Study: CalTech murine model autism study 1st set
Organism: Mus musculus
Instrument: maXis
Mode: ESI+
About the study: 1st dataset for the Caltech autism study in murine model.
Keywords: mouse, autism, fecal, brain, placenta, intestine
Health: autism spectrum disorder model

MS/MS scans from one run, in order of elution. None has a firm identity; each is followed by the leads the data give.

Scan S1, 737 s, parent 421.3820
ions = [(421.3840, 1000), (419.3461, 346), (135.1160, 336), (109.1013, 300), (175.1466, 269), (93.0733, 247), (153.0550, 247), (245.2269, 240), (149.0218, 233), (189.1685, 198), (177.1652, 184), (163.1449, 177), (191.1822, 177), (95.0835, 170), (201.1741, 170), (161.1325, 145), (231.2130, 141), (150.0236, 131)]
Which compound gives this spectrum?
The ion is C31H49+. This ion alone may not settle the call. Some main peaks are unassigned, so the spectrum may be mixed.

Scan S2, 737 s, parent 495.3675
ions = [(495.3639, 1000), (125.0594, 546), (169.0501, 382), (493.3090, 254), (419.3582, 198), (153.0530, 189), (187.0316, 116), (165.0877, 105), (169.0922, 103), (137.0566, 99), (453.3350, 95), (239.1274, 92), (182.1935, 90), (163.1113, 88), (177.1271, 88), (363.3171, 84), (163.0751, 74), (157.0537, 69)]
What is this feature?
Fragments with one fitting formula: 163.1113 C11H15O+, 125.0594 C7H9O2+. No formula scored well. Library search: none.

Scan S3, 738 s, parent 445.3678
ions = [(445.3667, 1000, "C29H49O3+ (precursor)"), (139.0749, 445, "C8H11O2+"), (307.2991, 325, "C21H39O+"), (83.0840, 241), (193.0819, 207), (289.2874, 149, "C21H37+"), (427.3553, 132, "C29H47O2+ (H2O lost)"), (135.1160, 129, "C10H15+"), (417.3648, 125), (165.0542, 117, "C9H9O3+"), (165.0902, 111, "C10H13O2+"), (109.1005, 102, "C8H13+"), (217.1220, 92, "C14H17O2+"), (111.1164, 90, "C8H15+"), (137.0593, 76, "C8H9O2+"), (163.1441, 74), (123.0813, 73), (95.0827, 72)]
What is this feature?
Likely formula C29H48O3 ([M+H]+, ion C29H49O3+). Confidence 0.74.

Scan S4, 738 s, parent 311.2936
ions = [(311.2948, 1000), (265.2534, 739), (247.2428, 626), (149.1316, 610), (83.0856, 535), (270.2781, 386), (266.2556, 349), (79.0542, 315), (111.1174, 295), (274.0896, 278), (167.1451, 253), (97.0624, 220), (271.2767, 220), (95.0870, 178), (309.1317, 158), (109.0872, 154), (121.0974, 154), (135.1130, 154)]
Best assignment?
The ion is C20H39O2+.

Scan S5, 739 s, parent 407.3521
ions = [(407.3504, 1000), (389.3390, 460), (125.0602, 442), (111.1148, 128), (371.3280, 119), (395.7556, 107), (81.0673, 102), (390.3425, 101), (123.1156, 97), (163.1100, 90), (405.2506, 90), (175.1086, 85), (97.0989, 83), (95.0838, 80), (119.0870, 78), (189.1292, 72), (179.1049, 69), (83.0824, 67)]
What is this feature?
Ion formula probably C26H47O3+.

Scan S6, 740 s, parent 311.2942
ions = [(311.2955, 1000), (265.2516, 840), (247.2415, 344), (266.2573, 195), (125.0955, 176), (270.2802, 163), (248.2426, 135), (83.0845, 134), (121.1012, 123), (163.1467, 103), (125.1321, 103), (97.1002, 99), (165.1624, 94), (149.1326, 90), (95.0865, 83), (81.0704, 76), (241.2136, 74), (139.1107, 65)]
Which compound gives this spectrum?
Mass differences fit C2H6O to 265.2516. Formula candidates: C20H39O2+ 0.78. If right, neutral C20H38O2, [M+H]+. If C20H39O2+: fragment formulas: 265.2516 C18H33O+, 247.2415 C18H31+, 165.1624 C12H21+, 163.1467 C12H19+, 149.1326 C11H17+, 139.1107 C9H15O+, 125.1321 C9H17+, 125.0955 C8H13O+, 121.1012 C9H13+, 97.1002 C7H13+, 83.0845 C6H11+, 81.0704 C6H9+. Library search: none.

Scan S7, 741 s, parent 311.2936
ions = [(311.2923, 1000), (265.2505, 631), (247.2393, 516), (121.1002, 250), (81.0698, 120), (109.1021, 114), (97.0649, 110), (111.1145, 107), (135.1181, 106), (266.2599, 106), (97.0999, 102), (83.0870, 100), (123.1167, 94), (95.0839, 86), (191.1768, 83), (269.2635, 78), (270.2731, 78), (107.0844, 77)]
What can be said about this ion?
Lipid FA 18:1 ethyl ester (C20H38O2, [M+H]+); chains and positions are not fixed.

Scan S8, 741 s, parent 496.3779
ions = [(216.1378, 1000, "C14H18NO+"), (201.1141, 447, "C13H15NO+•"), (217.1418, 158), (173.0828, 96), (172.0766, 76), (188.1060, 70, "C12H14NO+"), (496.3757, 70, "C32H50NO3+ (precursor)"), (202.1183, 59), (186.0909, 52, "C12H12NO+")]
Annotation?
Ion formula probably C32H50NO3+. Confidence 0.81.

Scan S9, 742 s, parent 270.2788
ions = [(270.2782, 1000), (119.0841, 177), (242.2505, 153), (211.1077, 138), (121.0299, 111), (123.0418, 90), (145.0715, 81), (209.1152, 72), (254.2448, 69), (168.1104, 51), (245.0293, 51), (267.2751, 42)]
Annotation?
Ion formula probably C17H36NO+. This scan alone may not settle the call.

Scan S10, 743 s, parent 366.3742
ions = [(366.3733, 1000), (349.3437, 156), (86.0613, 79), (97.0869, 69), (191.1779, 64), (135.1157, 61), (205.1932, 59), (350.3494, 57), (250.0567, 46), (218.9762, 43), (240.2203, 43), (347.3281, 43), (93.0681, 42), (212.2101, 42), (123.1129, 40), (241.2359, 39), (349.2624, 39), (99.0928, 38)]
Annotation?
Ion formula probably C24H48NO+. This scan alone may not settle the call.

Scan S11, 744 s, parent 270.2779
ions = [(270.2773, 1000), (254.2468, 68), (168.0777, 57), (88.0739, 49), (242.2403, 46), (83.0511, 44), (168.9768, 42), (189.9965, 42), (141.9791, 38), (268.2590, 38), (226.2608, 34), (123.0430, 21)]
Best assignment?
Ion formula probably C17H36NO+. This scan alone may not settle the call.

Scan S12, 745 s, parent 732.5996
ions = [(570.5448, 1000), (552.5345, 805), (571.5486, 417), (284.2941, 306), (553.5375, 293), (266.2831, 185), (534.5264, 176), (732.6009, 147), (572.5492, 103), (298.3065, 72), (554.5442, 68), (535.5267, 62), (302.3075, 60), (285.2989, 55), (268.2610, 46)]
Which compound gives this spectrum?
Mass differences fit C6H10O5 to 570.5448, C6H12O6 to 552.5345. No formula scored well. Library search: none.

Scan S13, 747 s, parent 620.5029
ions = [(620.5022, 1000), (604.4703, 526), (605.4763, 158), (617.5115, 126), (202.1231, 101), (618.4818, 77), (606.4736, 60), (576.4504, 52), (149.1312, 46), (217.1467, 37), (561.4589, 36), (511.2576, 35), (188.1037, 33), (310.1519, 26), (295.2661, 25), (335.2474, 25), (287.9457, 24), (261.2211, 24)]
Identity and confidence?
Fragments with one fitting formula: 149.1312 C11H17+. Formula candidates: C34H71NO6P+ 0.08. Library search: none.

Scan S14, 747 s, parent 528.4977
ions = [(528.4968, 1000, "C32H66NO4+ (precursor)"), (510.4874, 544, "C32H64NO3+ (H2O lost)"), (511.4941, 245), (252.2678, 200, "C17H34N+"), (492.4734, 157), (270.2775, 115, "C17H36NO+"), (512.5141, 93), (288.2856, 85), (284.2859, 74), (125.0947, 71), (256.2620, 70, "C16H34NO+"), (238.2514, 61, "C16H32N+"), (123.1169, 59, "C9H15+"), (271.2881, 54), (525.3955, 50), (266.2741, 47), (240.2666, 46), (507.4322, 46)]
What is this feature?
Likely formula C32H65NO4 ([M+H]+, ion C32H66NO4+). Confidence 0.80.

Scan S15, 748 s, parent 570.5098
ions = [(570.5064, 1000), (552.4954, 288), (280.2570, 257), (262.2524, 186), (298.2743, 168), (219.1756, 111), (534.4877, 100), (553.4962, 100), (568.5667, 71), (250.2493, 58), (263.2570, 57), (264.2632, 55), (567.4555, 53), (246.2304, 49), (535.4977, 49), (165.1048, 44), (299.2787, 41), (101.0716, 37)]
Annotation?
A weak lead: Cer 34:1;O4, C34H67NO5, [M+H]+.
